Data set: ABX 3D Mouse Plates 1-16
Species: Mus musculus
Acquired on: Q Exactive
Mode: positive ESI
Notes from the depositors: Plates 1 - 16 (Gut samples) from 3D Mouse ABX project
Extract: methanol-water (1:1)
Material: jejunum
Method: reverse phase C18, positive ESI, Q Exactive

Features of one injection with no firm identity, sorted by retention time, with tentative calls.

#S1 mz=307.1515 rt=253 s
+++ (> 33 %)	151.075 [C9H11O2+],307.152 [precursor]
++ (8–33 %)	191.107 [C12H15O2+]
+ (≤ 8 %)	152.078,177.091,271.169,289.179
Call: Ion formula probably C15H24NaO5+. This ion alone may not settle the call. Confidence 0.58.

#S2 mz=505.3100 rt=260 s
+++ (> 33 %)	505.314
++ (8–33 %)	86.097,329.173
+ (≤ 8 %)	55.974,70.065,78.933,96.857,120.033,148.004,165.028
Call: By mass alone: 86.097 C5H12N+, 70.065 C4H8N+.

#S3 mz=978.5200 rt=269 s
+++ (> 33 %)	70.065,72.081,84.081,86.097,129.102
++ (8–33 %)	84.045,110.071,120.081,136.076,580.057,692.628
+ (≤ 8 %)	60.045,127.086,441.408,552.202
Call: By mass alone: 136.076 C8H10NO+, 127.086 C6H11N2O+, 120.081 C8H10N+, 110.071 C5H8N3+, 86.097 C5H12N+, 84.081 C5H10N+, 84.045 C4H6NO+, 72.081 C4H10N+, 70.065 C4H8N+, 60.045 C2H6NO+.

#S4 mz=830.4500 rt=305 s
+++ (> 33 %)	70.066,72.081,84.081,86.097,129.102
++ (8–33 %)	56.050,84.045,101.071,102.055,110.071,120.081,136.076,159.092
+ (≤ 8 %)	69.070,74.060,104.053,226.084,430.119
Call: By mass alone: 159.092 C10H11N2+, 136.076 C8H10NO+, 120.081 C8H10N+, 110.071 C5H8N3+, 102.055 C4H8NO2+, 101.071 C4H9N2O+, 86.097 C5H12N+, 84.081 C5H10N+, 84.045 C4H6NO+, 74.060 C3H8NO+, 72.081 C4H10N+, 70.066 C4H8N+, 56.050 C3H6N+.

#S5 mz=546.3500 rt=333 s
+++ (> 33 %)	104.107 [C5H14NO+]
++ (8–33 %)	86.096 [C5H12N+],146.982 [C2H5NaO4P+],487.279 [C23H45NaO7P+]
+ (≤ 8 %)	536.929
Call: A weak lead: LPC 18:0, C26H54NO7P, [M+Na]+. Confidence 0.62.

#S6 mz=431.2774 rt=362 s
+++ (> 33 %)	151.076 [C9H11O2+],431.278 [precursor]
++ (8–33 %)	113.000,169.026
+ (≤ 8 %)	54.933,244.116,413.237
Call: Ion formula probably C24H40NaO5+. This ion alone may not settle the call. Confidence 0.84.

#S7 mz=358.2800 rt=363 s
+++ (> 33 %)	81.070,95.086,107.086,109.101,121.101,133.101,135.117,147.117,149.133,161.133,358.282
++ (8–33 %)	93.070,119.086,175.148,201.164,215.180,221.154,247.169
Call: By mass alone: 149.133 C11H17+, 147.117 C11H15+, 135.117 C10H15+, 133.101 C10H13+, 121.101 C9H13+, 119.086 C9H11+, 109.101 C8H13+, 107.086 C8H11+, 95.086 C7H11+, 93.070 C7H9+, 81.070 C6H9+.

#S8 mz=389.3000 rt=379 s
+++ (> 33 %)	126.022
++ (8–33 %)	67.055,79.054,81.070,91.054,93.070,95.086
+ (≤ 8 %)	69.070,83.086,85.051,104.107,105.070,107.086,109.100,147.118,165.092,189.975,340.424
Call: By mass alone: 165.092 C10H13O2+, 107.086 C8H11+, 105.070 C8H9+, 104.107 C5H14NO+, 95.086 C7H11+, 93.070 C7H9+, 91.054 C7H7+, 83.086 C6H11+, 81.070 C6H9+, 79.054 C6H7+, 69.070 C5H9+, 67.055 C5H7+.

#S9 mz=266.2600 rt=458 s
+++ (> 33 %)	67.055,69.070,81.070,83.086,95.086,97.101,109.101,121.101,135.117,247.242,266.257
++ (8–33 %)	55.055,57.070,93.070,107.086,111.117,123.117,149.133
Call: By mass alone: 149.133 C11H17+, 135.117 C10H15+, 123.117 C9H15+, 121.101 C9H13+, 111.117 C8H15+, 109.101 C8H13+, 107.086 C8H11+, 97.101 C7H13+, 95.086 C7H11+, 93.070 C7H9+, 83.086 C6H11+, 81.070 C6H9+, 69.070 C5H9+, 67.055 C5H7+, 57.070 C4H9+, 55.055 C4H7+. Ranked ion formulas (unconfirmed): C16H32N3+ (93% of fragment height).
